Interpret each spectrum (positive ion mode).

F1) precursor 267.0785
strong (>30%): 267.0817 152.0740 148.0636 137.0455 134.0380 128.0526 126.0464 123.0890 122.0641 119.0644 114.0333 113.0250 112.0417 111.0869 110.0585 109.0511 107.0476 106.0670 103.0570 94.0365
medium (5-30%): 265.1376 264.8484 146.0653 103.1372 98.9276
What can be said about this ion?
Tentative formulas, best first: C12H15N2O3S+, score 0.19. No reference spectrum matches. RT 3.4 min.

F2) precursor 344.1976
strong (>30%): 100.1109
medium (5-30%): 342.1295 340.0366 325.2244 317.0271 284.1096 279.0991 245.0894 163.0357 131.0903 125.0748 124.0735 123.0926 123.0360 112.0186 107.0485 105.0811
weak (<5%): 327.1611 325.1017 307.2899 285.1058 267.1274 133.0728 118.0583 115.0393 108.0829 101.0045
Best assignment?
Small ions: 123.0926 C7H11N2+, 100.1109 C6H14N+. No confident formula. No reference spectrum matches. RT 3.5 min.

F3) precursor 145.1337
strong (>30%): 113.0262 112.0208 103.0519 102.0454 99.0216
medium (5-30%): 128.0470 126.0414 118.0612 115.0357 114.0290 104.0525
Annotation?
Tentative composition C7H17N2O+. Some main peaks are unassigned, so the spectrum may be mixed. RT 4.3 min.

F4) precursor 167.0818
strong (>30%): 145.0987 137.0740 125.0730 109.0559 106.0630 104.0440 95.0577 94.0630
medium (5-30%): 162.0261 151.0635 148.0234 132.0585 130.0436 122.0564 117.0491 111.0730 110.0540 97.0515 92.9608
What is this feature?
Tentative composition C8H11N2O2+. Some main peaks are unassigned, so the spectrum may be mixed. RT 2.9 min.

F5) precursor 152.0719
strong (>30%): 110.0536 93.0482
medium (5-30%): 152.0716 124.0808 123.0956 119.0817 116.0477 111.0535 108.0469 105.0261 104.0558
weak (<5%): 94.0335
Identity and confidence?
Ion formula C8H10NO2+; adduct and structure open. A better scan would help confirm this. Some main peaks are unassigned, so the spectrum may be mixed. RT 3.2 min.

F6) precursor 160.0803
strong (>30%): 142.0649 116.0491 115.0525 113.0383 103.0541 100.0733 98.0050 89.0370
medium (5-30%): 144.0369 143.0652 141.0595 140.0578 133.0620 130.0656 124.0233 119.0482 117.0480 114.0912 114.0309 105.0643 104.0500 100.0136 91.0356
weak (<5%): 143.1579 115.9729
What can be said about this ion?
No confident formula. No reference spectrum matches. RT 4.0 min.

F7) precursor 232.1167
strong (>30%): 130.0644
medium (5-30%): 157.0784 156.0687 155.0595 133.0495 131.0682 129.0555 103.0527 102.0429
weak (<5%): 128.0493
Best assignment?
Tentative formulas, best first: C14H18NS+, score 0.61; C10H18NO5+, score 0.39. If right, neutral C14H17NS, [M+H]+. Under C14H18NS+: main product ions: 130.0644 C9H8N+, 128.0493 C9H6N+, 103.0527 C8H7+. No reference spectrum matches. RT 4.2 min.

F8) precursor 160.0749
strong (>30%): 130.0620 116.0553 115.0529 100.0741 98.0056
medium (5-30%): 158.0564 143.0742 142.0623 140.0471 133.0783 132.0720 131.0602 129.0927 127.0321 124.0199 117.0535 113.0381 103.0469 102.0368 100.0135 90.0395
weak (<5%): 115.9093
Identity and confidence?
Tentative composition C10H10NO+. Some main peaks are unassigned, so the spectrum may be mixed. RT 4.0 min.

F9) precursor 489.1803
strong (>30%): 181.1021 125.0718 [C6H9N2O+]
medium (5-30%): 267.0715 245.0976 [C15H17OS+] 153.0995 126.0760 98.0543
Annotation?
Tentative composition C20H33N4O6S2+. RT 3.6 min.
Chance of each structure for C10H16N2O3S [2M+H]+: Cyclo(L-Pro-OMet), C[S+]([O-])CCC1NC(=O)C2CCCN2C1=O, p=30% | other, p=70%

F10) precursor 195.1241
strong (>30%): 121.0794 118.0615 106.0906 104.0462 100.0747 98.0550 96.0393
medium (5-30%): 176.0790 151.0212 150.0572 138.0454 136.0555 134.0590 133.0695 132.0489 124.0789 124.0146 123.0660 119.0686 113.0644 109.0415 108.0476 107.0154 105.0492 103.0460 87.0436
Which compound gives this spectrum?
No confident formula. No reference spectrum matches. RT 3.9 min.

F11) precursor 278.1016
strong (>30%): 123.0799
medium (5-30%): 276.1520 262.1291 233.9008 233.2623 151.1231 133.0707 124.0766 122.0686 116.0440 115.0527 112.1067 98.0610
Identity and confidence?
Small ions: 124.0766 C7H10NO+, 98.0610 C5H8NO+. No confident formula. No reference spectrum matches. RT 3.3 min.

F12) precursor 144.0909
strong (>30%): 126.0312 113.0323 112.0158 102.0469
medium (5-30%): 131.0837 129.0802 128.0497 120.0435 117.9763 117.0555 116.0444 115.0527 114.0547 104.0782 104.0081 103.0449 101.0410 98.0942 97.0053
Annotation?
Small ions: 114.0547 C5H8NO2+. No confident formula. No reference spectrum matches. RT 4.1 min.

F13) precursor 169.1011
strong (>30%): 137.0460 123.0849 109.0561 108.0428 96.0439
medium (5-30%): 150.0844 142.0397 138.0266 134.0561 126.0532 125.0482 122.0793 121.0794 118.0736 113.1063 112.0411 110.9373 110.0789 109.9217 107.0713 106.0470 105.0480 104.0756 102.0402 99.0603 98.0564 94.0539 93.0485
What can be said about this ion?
No confident formula. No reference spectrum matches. RT 3.7 min.

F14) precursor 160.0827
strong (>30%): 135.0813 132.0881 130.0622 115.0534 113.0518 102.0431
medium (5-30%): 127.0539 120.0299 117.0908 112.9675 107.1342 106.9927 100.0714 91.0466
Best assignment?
Mass differences fit CO to 132.0881. No confident formula. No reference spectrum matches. RT 3.0 min.

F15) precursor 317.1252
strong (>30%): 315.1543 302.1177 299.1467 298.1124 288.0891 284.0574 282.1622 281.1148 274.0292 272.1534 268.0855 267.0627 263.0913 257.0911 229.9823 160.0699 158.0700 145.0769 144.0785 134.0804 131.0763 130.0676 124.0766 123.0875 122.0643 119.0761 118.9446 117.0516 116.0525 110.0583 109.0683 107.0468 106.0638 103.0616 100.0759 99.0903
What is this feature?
Mass differences fit 3 H2O to 263.0913. Small ions: 134.0804 C5H12NO3+, 124.0766 C7H10NO+, 99.0903 C5H11N2+. No confident formula. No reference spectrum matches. RT 3.9 min.

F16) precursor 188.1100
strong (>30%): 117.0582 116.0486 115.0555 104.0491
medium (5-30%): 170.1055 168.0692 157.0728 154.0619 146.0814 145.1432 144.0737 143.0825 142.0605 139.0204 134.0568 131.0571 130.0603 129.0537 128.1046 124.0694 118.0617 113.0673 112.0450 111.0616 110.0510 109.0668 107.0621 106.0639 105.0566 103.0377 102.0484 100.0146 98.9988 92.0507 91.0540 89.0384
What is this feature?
No confident formula. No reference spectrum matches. RT 4.3 min.

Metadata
Species: Bacillus tequilensis
Acquired on: micrOTOF-Q II
Preparation in this study: Cultivation in A1 liquid medium, ethyl acetate extraction, LC-MS on micrOTOF-Q II.
Method: micrOTOF-Q II
Material: bacterial culture extract
Extract: ethyl acetate
Medium: A1 liquid medium
Strain: BRB-191
Data set: Marine Bacteria from Sao / Brazil
Tags: Marine, Bacteria
